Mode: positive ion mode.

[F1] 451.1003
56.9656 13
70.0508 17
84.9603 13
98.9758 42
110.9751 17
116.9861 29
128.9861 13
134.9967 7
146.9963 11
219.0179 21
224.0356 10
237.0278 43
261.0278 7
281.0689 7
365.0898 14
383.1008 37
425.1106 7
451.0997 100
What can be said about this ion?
Probably not a sample metabolite as such: calcium adduct ion, CaC15H25NO12+. Confidence 0.51. Energy setting: 27.5.

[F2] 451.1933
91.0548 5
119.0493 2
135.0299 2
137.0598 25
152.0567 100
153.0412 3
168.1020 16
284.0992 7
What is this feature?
No confident formula. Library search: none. Energy setting: 27.5.

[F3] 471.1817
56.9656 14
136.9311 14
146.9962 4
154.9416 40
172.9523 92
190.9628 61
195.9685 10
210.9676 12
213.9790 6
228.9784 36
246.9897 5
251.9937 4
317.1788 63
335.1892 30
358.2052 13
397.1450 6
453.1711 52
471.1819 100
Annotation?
Probably not a sample metabolite as such: iron adduct ion, FeC17H39N2O7S+. Confidence 0.50. Energy setting: 27.5.

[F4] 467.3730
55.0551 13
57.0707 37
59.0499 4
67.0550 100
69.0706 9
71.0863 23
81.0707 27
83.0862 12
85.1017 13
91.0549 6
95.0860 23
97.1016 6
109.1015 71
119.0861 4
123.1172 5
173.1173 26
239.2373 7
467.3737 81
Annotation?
Best ion formula, uncertain: C28H51O5+. Confidence 0.81. Energy setting: 27.5.

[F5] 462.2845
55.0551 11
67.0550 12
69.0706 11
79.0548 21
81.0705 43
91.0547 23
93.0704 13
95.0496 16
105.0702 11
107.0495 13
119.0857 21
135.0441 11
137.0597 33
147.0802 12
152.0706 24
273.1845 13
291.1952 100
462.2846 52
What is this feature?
Best ion formula, uncertain: C26H40NO6+. Confidence 0.78. Energy setting: 27.5.

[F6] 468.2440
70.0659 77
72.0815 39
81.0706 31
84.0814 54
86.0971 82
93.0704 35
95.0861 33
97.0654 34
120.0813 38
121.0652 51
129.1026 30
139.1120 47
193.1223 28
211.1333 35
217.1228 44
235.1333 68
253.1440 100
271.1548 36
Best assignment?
By mass alone: 139.1120 C9H15O+, 129.1026 C6H13N2O+, 121.0652 C8H9O+, 120.0813 C8H10N+, 97.0654 C6H9O+, 95.0861 C7H11+, 93.0704 C7H9+. Commonly read as 120.0813 (phenylalanine immonium), though other structures fit. No confident formula. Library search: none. Energy setting: 27.5.

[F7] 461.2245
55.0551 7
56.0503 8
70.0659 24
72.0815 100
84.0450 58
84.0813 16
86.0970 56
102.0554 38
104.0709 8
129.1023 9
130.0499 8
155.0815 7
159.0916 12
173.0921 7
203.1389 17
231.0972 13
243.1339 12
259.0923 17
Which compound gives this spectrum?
Ion C19H33N4O9+, likely [M+H]+ of C19H32N4O9; structure open. Class: Polypeptides. Confidence 0.88. Energy setting: 27.5.

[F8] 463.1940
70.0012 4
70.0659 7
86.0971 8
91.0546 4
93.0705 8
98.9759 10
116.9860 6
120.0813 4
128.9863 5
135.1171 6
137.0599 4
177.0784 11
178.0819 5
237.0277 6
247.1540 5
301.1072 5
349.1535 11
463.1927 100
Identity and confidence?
By mass alone: 137.0599 C8H9O2+, 135.1171 C10H15+, 120.0813 C8H10N+, 93.0705 C7H9+, 91.0546 C7H7+. Commonly read as 120.0813 (phenylalanine immonium), 91.0546 (benzyl or tropylium), though other structures fit. No confident formula. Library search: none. Energy setting: 27.5.

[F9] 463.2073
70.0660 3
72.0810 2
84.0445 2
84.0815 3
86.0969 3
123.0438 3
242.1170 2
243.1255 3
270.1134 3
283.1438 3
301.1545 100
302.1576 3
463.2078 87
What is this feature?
Precursor loses C6H10O5 to 301.1545. Best ion formula, uncertain: C23H31N2O8+. Confidence 0.73. Energy setting: 27.5.

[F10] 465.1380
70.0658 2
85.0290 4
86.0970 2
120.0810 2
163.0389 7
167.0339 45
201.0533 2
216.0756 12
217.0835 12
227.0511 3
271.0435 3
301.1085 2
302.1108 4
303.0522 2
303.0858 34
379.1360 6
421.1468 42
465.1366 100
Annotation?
Precursor loses C6H10O5 to 303.0858. By mass alone: 85.0290 C4H5O2+. No confident formula. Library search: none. Energy setting: 27.5.

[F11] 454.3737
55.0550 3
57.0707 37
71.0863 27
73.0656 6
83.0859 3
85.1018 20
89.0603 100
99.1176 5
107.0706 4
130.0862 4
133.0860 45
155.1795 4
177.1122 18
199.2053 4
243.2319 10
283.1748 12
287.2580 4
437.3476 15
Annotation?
Precursor loses NH3 to 437.3476. Tentatively CCCCCCCCCCCOCCOCCOCCOCCOCCOCCO or a related isomer (C23H48O7, [M+NH4]+). Class: Organooxygen compounds. Confidence 0.66. Energy setting: 27.5.
Ranked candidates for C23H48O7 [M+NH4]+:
0.66 CCCCCCCCCCCOCCOCCOCCOCCOCCOCCO
0.34 something else

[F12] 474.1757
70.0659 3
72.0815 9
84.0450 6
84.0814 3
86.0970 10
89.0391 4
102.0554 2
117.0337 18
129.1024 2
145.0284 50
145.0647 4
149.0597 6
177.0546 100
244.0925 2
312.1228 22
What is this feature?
Precursor loses C6H10O5 to 312.1228. Ion C24H28NO9+, likely [M+H]+ of C24H27NO9; structure open. Confidence 0.79. Energy setting: 27.5.

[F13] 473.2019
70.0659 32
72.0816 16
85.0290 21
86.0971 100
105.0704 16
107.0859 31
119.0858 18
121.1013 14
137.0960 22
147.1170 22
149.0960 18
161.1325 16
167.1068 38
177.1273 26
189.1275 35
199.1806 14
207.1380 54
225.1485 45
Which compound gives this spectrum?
Precursor loses C12H20O10 to 149.0960. By mass alone: 161.1325 C12H17+, 149.0960 C10H13O+, 147.1170 C11H15+, 137.0960 C9H13O+, 119.0858 C9H11+, 107.0859 C8H11+, 105.0704 C8H9+, 85.0290 C4H5O2+. No confident formula. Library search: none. Energy setting: 27.5.

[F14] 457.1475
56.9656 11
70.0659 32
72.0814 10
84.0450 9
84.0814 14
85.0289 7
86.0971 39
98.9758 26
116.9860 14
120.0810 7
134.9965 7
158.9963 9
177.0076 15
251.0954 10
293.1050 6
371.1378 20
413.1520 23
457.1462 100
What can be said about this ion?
By mass alone: 120.0810 C8H10N+, 85.0289 C4H5O2+, 84.0450 C4H6NO+. Commonly read as 120.0810 (phenylalanine immonium), 84.0450 (glutamate or glutamine fragment), though other structures fit. No confident formula. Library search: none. Energy setting: 27.5.

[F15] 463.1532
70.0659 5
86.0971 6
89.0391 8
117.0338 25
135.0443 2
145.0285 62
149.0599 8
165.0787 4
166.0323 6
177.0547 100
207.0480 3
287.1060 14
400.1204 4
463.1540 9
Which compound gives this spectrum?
Ion C22H27N2O7S+, likely [M+H]+ of C22H26N2O7S; structure open. Class: Carboxylic acids and derivatives. Confidence 0.88. Energy setting: 27.5.
Ranked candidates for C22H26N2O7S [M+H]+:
0.14 COc1cc(C=CC(=O)NCC(SCC(N)C(=O)O)c2ccc(O)c(OC)c2)ccc1O (in silico)
0.86 something else

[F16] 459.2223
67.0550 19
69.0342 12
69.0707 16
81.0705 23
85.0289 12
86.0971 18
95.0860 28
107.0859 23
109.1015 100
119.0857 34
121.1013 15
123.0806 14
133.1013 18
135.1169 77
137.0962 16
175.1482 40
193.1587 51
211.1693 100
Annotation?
Precursor loses C12H20O10 to 135.1169. By mass alone: 137.0962 C9H13O+, 135.1169 C10H15+, 133.1013 C10H13+, 121.1013 C9H13+, 119.0857 C9H11+, 109.1015 C8H13+, 107.0859 C8H11+, 95.0860 C7H11+. No confident formula. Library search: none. Energy setting: 27.5.

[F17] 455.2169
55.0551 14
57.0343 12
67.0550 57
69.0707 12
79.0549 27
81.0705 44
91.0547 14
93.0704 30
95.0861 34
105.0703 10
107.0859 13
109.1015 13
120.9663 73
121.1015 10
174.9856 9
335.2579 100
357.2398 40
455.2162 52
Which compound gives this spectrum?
Precursor loses H3PO4 to 357.2398. The ion is C21H37NaO7P+. Class: Glycerophospholipids. Confidence 0.99. Energy setting: 27.5.

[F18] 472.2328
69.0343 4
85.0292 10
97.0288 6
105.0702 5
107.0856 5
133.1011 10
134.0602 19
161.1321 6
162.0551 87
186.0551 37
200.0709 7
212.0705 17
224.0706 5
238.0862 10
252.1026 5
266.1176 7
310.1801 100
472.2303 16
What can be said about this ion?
Precursor loses C6H10O5 to 310.1801. Best ion formula, uncertain: C26H34NO7+. Confidence 0.57. Energy setting: 27.5.

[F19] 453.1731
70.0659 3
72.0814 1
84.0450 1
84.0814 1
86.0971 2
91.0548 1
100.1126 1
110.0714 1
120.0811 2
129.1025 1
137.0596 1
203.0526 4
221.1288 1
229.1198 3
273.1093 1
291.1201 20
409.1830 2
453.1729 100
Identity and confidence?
Precursor loses C6H10O5 to 291.1201. By mass alone: 120.0811 C8H10N+, 84.0814 C5H10N+. No confident formula. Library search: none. Energy setting: 27.5.

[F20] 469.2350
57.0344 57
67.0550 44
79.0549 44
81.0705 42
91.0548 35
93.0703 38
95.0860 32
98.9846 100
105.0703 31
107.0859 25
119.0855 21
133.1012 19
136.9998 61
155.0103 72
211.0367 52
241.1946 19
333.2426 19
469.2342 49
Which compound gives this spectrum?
By mass alone: 133.1012 C10H13+, 119.0855 C9H11+, 107.0859 C8H11+, 105.0703 C8H9+, 95.0860 C7H11+, 93.0703 C7H9+, 91.0548 C7H7+. Commonly read as 91.0548 (benzyl or tropylium), though other structures fit. Candidate ion formulas, none certain: C24H38O7P+ 0.52. Top candidate: [M+H]+ of C24H37O7P. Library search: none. Energy setting: 27.5.

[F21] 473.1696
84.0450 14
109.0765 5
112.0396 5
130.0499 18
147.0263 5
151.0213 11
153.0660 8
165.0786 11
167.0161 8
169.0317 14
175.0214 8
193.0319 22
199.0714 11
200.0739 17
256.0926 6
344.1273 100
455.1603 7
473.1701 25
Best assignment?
Precursor loses C5H7NO3 to 344.1273. Best ion formula, uncertain: C19H29N4O8S+. Confidence 0.80. Energy setting: 27.5.
Ranked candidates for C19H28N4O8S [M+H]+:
0.15 NCCC(=O)NCCc1cc(O)c(O)c(SCC(NC(=O)CCC(N)C(=O)O)C(=O)O)c1
0.06 NCCC(=O)NCCc1cc(O)c(O)c(SCC(NC(=O)C(N)CCC(=O)O)C(=O)O)c1
0.05 CC(N)Cc1cc(O)c(O)c(SCC(NC(=O)CCC(N)C(=O)O)C(=O)NCC(=O)O)c1
0.74 something else

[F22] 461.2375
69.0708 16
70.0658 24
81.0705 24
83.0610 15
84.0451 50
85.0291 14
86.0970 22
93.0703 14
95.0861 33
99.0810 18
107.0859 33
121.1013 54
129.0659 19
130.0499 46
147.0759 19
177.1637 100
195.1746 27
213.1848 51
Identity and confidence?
By mass alone: 130.0499 C5H8NO3+, 129.0659 C5H9N2O2+, 121.1013 C9H13+, 107.0859 C8H11+, 99.0810 C6H11O+, 95.0861 C7H11+, 86.0970 C5H12N+, 83.0610 C4H7N2+. Commonly read as 86.0970 (leucine or isoleucine immonium), though other structures fit. No confident formula. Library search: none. Energy setting: 27.5.

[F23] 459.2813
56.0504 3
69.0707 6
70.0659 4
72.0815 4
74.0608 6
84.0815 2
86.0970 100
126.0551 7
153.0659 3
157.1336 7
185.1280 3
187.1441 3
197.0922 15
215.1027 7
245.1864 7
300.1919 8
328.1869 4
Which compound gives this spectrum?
Ion C21H39N4O7+, likely [M+H]+ of C21H38N4O7; structure open. Class: Carboxylic acids and derivatives. Confidence 0.86. Energy setting: 27.5.

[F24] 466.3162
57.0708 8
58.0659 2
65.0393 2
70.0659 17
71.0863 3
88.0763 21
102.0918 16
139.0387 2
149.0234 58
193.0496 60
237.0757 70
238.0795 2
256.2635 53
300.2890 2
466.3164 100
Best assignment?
By mass alone: 102.0918 C5H12NO+, 88.0763 C4H10NO+. Candidate ion formulas, none certain: C26H44NO6+ 0.85. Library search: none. Energy setting: 27.5.

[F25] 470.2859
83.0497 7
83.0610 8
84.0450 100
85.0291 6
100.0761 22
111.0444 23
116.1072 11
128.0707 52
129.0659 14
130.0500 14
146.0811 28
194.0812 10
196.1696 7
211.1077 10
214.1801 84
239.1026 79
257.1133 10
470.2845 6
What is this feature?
Best ion formula, uncertain: C23H40N3O7+. Confidence 0.63. Energy setting: 27.5.

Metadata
Study organism: Portulaca oleracea
Instrument: Q Exactive
Title: Reference metabolome of Portulaca oleracea, several tissues, redundant spectra removed
